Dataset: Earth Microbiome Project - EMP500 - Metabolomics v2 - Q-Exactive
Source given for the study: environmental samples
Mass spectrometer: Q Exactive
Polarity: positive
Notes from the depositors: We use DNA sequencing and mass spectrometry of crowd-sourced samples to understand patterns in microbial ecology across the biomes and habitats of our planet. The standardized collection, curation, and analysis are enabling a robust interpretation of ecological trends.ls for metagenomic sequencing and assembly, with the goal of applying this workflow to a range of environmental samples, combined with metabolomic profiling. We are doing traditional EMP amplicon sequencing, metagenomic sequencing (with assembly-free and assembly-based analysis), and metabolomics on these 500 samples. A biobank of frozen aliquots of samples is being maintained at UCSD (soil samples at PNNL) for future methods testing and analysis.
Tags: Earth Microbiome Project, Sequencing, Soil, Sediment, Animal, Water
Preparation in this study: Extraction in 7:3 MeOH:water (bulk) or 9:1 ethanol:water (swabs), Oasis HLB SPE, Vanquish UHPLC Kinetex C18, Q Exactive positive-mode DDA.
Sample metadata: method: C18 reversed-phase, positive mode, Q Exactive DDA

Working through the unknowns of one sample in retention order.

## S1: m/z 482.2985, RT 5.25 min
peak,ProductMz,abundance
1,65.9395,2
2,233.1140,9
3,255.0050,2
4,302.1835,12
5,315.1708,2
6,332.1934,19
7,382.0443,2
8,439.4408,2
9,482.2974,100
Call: Candidate ion formulas, none certain: C26H41N3NaO4+ (76% of fragment height). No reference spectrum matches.

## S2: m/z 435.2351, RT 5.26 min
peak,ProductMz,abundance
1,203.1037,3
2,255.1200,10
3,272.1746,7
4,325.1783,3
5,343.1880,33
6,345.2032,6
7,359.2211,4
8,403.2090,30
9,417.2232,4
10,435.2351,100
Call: Mass differences fit CH4O to 403.2090. Candidate ion formulas, none certain: C22H36NaO7+ (94% of fragment height). Top candidate: [M+Na]+ of C22H36O7. Assuming C22H36NaO7+: peaks explained: 417.2232 C22H34NaO6+, 403.2090 C21H32NaO6+, 359.2211 C22H31O4+, 345.2032 C19H30NaO4+, 343.1880 C19H28NaO4+, 255.1200 C11H20NaO5+, 203.1037 C11H16NaO2+. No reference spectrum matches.

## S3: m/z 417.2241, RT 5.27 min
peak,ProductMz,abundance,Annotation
1,135.0803,8,C9H11O+
2,136.0840,6,
3,149.0961,4,C10H13O+
4,150.1001,4,
5,163.1115,5,C11H15O+
6,205.0837,11,C10H14NaO3+
7,237.1094,17,C11H18NaO4+
8,267.1195,7,C12H20NaO5+
9,385.1980,44,C21H30NaO5+ (CH4O lost)
10,417.2238,100,precursor
Call: Tentative composition C22H34NaO6+.

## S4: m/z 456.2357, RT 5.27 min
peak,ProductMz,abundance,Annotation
1,199.0003,3,
2,212.9779,3,
3,258.1098,11,C13H17NNaO3+
4,276.1207,32,C13H19NNaO4+
5,404.8075,4,
6,428.4553,3,
7,438.2254,14,C24H33NNaO5+ (H2O lost)
8,456.2335,100,precursor
Call: Tentative composition C24H35NNaO6+.

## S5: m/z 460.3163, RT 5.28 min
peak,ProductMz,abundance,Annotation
1,135.0803,100,C9H11O+
2,145.1011,17,C11H13+
3,149.0961,14,C10H13O+
4,163.1116,28,C11H15O+
5,193.0970,15,C10H13N2O2+
6,221.1285,18,C12H17N2O2+
7,263.1754,30,C15H23N2O2+
8,293.1858,59,C16H25N2O3+
9,407.2691,19,C26H35N2O2+ (2 H2O + NH3 lost)
10,425.2797,32,C26H37N2O3+ (H2O + NH3 lost)
Call: Tentative composition C26H42N3O4+.

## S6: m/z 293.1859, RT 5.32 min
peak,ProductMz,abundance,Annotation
1,81.0698,4,C6H9+
2,95.0854,12,C7H11+
3,98.0599,9,C5H8NO+
4,109.1012,6,C8H13+
5,197.0961,4,C14H13O+ (C2H12N2O2 lost)
6,237.1269,5,
7,250.1792,13,C15H24NO2+ (HNCO lost)
8,265.1922,16,
9,275.1771,5,
10,293.1877,100,precursor
Call: Composition C16H25N2O3+; not identified further.

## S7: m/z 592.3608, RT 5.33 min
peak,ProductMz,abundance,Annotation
1,60.0812,5,C3H10N+
2,86.0965,22,C5H12N+
3,104.1070,95,C5H14NO+
4,124.9999,6,C2H6O4P+
5,184.0733,100,C5H15NO4P+
6,258.1107,1,
7,556.3390,1,
8,574.3499,8,C29H53NO8P+ (H2O lost)
Call: Tentative composition C29H55NO9P+.

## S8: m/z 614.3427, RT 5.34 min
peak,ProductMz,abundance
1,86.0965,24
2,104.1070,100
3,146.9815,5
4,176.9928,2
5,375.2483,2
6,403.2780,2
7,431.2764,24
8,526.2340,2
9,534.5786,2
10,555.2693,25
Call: Mass differences fit C3H9N to 555.2693. Low-mass fragments fit 104.1070 C5H14NO+, 86.0965 C5H12N+. Formula: undetermined. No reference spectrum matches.

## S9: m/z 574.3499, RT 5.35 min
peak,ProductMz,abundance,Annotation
1,60.0812,5,C3H10N+
2,86.0965,25,C5H12N+
3,104.1070,85,C5H14NO+
4,125.0000,4,C2H6O4P+
5,149.8105,3,
6,166.0613,3,
7,184.0733,100,C5H15NO4P+
8,248.1690,3,
9,340.9332,4,
10,511.4645,3,
Call: Tentative composition C29H53NO8P+.

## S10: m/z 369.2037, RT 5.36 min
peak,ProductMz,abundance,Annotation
1,140.8189,2,
2,173.1329,3,C13H17+
3,194.1533,3,
4,209.0524,2,
5,219.0993,52,C11H16NaO3+
6,221.8701,2,
7,222.1493,10,
8,341.2100,3,C20H30NaO3+ (CO lost)
9,351.1914,4,
10,369.2034,100,precursor
Call: C21H30NaO4+; most likely C21H30O4 as [M+Na]+. No structure assigned. This ion alone may not settle the call.

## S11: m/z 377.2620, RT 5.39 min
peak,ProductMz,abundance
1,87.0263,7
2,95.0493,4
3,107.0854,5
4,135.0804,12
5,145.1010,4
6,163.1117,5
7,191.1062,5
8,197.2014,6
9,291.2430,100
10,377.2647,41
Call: Candidate ion formulas, none certain: C22H37N2OS+ (92% of fragment height). Top candidate: [M+H]+ of C22H36N2OS. Assuming C22H37N2OS+: main product ions: 291.2430 C18H31N2O+, 197.2014 C12H25N2+, 163.1117 C11H15O+, 135.0804 C9H11O+, 107.0854 C8H11+, 95.0493 C6H7O+, 87.0263 C4H7S+. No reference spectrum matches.

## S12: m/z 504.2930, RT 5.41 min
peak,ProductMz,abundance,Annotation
1,140.0680,23,C5H11NNaO2+
2,247.0430,6,
3,292.1516,17,C14H23NNaO4+
4,322.1611,14,
5,324.1793,17,
6,354.1888,13,C16H29NNaO6+
7,439.3594,7,
8,472.2637,23,
9,504.2924,100,precursor
Call: Tentative composition C26H43NNaO7+.

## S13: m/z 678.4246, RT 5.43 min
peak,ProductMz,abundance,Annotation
1,55.0548,17,C4H7+
2,83.0493,21,C5H7O+
3,101.0597,22,C5H9O2+
4,126.0219,100,C2H8NO3S+
5,165.0910,19,C10H13O2+
6,183.1018,21,C10H15O3+
7,208.0640,16,C7H14NO4S+
8,290.1060,21,C12H20NO5S+
9,308.1161,97,C12H22NO6S+
10,326.1264,26,C12H24NO7S+
Call: Tentative composition C34H64NO10S+.

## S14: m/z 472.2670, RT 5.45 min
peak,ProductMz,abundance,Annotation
1,55.0707,1,
2,83.0851,1,
3,157.1736,1,
4,163.1120,1,C11H15O+
5,213.8230,1,
6,262.2433,1,
7,292.1517,19,C14H23NNaO4+
8,322.1624,21,C15H25NNaO5+
9,454.2498,2,
10,472.2664,100,precursor
Call: Tentative composition C25H39NNaO6+.

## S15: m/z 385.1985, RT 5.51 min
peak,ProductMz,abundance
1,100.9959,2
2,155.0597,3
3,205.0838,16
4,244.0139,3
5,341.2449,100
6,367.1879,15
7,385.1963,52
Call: Tentative composition C21H30NaO5+.

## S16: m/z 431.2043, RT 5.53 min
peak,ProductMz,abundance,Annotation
1,90.9765,4,
2,133.0647,3,
3,219.0994,3,
4,235.0937,4,
5,249.1093,16,C12H18NaO4+
6,355.1874,9,C20H28NaO4+ (C2H4O3 lost)
7,373.1985,100,C20H30NaO5+ (C2H2O2 lost)
8,387.2147,12,C21H32NaO5+ (CO2 lost)
9,413.2507,7,
10,431.2041,37,precursor
Call: Tentative composition C22H32NaO7+.

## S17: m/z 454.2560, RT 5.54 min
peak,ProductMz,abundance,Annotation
1,244.1300,4,C13H19NNaO2+
2,274.1414,9,C14H21NNaO3+
3,304.1516,23,C15H23NNaO4+
4,394.2347,13,C23H33NNaO3+ (C2H4O2 lost)
5,406.2346,11,C24H33NNaO3+ (CH4O2 lost)
6,424.2451,24,C24H35NNaO4+ (CH2O lost)
7,454.2559,100,precursor
Call: Tentative composition C25H37NNaO5+.

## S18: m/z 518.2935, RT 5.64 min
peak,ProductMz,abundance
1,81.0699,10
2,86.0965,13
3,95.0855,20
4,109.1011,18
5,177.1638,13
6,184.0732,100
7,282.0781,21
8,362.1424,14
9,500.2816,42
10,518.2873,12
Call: Mass differences fit H2O to 500.2816. Candidate ion formulas, none certain: C23H45NNaO10+ (94% of fragment height). Top candidate: [M+Na]+ of C23H45NO10. Assuming C23H45NNaO10+: assigned ions: 500.2816 C23H43NNaO9+, 362.1424 C13H25NNaO9+, 177.1638 C13H21+, 109.1011 C8H13+, 95.0855 C7H11+, 86.0965 C5H12N+, 81.0699 C6H9+. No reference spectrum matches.

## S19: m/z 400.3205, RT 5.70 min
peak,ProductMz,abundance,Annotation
1,121.0647,23,C8H9O+
2,135.0803,100,C9H11O+
3,145.1011,26,C11H13+
4,149.0961,38,C10H13O+
5,163.1117,55,C11H15O+
6,178.1225,24,C11H16NO+
7,196.0968,17,
8,336.2321,28,
9,354.2426,32,
10,400.3214,44,precursor
Call: Tentative composition C26H42NO2+. This ion alone may not settle the call.

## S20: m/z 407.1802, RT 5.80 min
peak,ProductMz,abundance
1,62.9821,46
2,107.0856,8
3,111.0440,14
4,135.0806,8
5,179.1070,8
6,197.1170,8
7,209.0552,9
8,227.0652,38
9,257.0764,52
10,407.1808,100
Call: Low-mass fragments fit 135.0806 C9H11O+, 111.0440 C6H7O2+, 107.0856 C8H11+. Formula: undetermined. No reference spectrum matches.

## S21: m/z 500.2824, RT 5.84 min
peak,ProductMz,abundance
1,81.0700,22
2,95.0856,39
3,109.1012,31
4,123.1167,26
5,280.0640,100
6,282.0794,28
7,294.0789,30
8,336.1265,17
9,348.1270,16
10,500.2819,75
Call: Candidate ion formulas, none certain: C29H42NO4S+ (100% of fragment height); C23H43NNaO9+ (100% of fragment height). Top candidate: [M+H]+ of C29H41NO4S. Assuming C29H42NO4S+: main product ions: 348.1270 C18H22NO4S+, 336.1265 C17H22NO4S+, 294.0789 C14H16NO4S+, 282.0794 C13H16NO4S+, 280.0640 C13H14NO4S+, 123.1167 C9H15+, 109.1012 C8H13+, 95.0856 C7H11+, 81.0700 C6H9+. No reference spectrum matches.

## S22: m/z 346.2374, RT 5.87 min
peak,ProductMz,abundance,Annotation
1,81.0337,26,C5H5O+
2,93.0699,20,C7H9+
3,96.0444,20,C5H6NO+
4,121.0647,21,C8H9O+
5,135.0804,97,C9H11O+
6,136.0838,39,
7,149.0961,19,C10H13O+
8,196.1333,42,C11H18NO2+
9,328.2285,100,
10,346.2381,70,precursor
Call: C21H32NO3+; most likely C21H31NO3 as [M+H]+. No structure assigned.

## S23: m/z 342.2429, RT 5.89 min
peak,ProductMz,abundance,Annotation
1,81.0700,60,C6H9+
2,93.0701,62,C7H9+
3,95.0490,100,C6H7O+
4,95.0855,45,C7H11+
5,109.0649,45,C7H9O+
6,119.0854,53,C9H11+
7,135.0804,47,C9H11O+
8,136.0835,62,
9,149.0962,78,C10H13O+
10,150.0996,43,
Call: Tentative composition C22H32NO2+.

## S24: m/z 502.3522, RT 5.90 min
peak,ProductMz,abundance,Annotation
1,95.0856,10,C7H11+
2,109.1011,6,C8H13+
3,149.1325,5,C11H17+
4,222.1130,8,C12H16NO3+
5,224.1283,18,C12H18NO3+
6,236.1281,7,C13H18NO3+
7,282.0789,8,
8,412.3187,5,
9,442.3315,100,C28H44NO3+ (C2H4O2 lost)
10,502.3557,37,precursor
Call: C30H48NO5+; most likely C30H47NO5 as [M+H]+. No structure assigned.

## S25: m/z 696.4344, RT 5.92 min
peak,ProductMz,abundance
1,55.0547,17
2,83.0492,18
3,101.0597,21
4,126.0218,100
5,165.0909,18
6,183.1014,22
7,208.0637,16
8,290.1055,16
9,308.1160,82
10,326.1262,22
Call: Low-mass fragments fit 101.0597 C5H9O2+, 83.0492 C5H7O+, 55.0547 C4H7+. Formula: undetermined. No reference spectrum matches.

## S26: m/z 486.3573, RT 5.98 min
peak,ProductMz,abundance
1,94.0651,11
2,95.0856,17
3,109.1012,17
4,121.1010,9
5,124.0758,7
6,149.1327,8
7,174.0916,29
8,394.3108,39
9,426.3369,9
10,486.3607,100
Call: Mass differences fit C2H4O2 to 426.3369. Candidate ion formulas, none certain: C30H48NO4+ (85% of fragment height). Assuming C30H48NO4+: main product ions: 426.3369 C28H44NO2+, 394.3108 C27H40NO+, 174.0916 C11H12NO+, 149.1327 C11H17+, 124.0758 C7H10NO+, 109.1012 C8H13+, 95.0856 C7H11+, 94.0651 C6H8N+. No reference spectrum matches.

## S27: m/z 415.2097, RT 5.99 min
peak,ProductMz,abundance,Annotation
1,95.0857,5,C7H11+
2,109.1011,5,C8H13+
3,119.0855,100,C9H11+
4,123.1169,3,
5,133.1015,4,
6,235.0937,9,C11H16NaO4+
7,302.1815,8,
8,379.3195,3,
9,397.3302,5,
10,415.2060,22,precursor
Call: Tentative composition C22H32NaO6+.

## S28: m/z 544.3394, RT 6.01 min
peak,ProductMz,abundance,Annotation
1,60.0812,6,C3H10N+
2,86.0965,18,C5H12N+
3,95.0855,2,
4,104.1070,55,C5H14NO+
5,107.0854,2,
6,124.9997,6,C2H6O4P+
7,146.9815,3,
8,184.0732,100,C5H15NO4P+
9,397.2959,2,
10,544.3419,6,precursor
Call: A weak lead: LPC 20:4, C28H50NO7P, [M+H]+.

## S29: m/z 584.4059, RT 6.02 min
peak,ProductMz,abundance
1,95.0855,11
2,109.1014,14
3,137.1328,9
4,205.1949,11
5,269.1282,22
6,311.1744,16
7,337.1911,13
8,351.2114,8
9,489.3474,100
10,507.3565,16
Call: Low-mass fragments fit 137.1328 C10H17+, 109.1014 C8H13+, 95.0855 C7H11+. Candidate ion formulas, none certain: C34H54N3O5+ (77% of fragment height); C30H60NNaO6P+ (81% of fragment height). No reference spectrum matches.

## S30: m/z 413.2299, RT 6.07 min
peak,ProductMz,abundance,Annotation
1,81.0703,4,
2,95.0856,9,C7H11+
3,109.1014,6,C8H13+
4,119.0855,100,C9H11+
5,121.1012,4,
6,123.1174,4,C9H15+
7,235.1305,43,C12H20NaO3+
8,265.1413,17,C13H22NaO4+
9,383.2144,5,
10,397.3088,7,
Call: Tentative composition C23H34NaO5+.

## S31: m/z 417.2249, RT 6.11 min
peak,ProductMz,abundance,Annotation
1,191.1044,13,C10H16NaO2+
2,205.0831,10,C10H14NaO3+
3,219.0992,100,C11H16NaO3+
4,249.1095,16,C12H18NaO4+
5,251.1257,18,C12H20NaO4+
6,339.1932,9,C20H28NaO3+ (C2H6O3 lost)
7,341.2086,14,C20H30NaO3+ (C2H4O3 lost)
8,357.2037,40,C20H30NaO4+ (C2H4O2 lost)
9,385.1984,45,C21H30NaO5+ (CH4O lost)
10,399.2131,33,C22H32NaO5+ (H2O lost)
Call: Tentative composition C22H34NaO6+.

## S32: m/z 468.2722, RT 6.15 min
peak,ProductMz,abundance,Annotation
1,95.0854,2,C7H11+
2,109.1011,2,C8H13+
3,137.1327,1,
4,147.0803,2,C10H11O+
5,199.1113,1,
6,205.1942,1,C15H25+
7,288.1570,36,C15H23NNaO3+
8,318.1675,27,C16H25NNaO4+
9,408.2867,3,
10,468.2714,100,precursor
Call: Tentative composition C26H39NNaO5+. This ion alone may not settle the call.

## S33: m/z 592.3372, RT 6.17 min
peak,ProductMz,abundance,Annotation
1,81.0700,9,C6H9+
2,86.0965,38,C5H12N+
3,93.0699,7,C7H9+
4,95.0854,6,C7H11+
5,104.1070,12,C5H14NO+
6,146.9818,100,C2H5NaO4P+
7,184.0728,7,
8,387.2869,17,C23H40NaO3+
9,409.2704,13,
10,533.2614,24,
Call: Likely the lipid LPC 22:5 (C30H52NO7P, [M+Na]+).

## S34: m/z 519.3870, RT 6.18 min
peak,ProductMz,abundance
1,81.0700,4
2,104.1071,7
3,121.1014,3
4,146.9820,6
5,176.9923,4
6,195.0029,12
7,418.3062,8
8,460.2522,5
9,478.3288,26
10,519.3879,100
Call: Low-mass fragments fit 104.1071 C5H14NO+, 81.0700 C6H9+. Formula: undetermined. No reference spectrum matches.
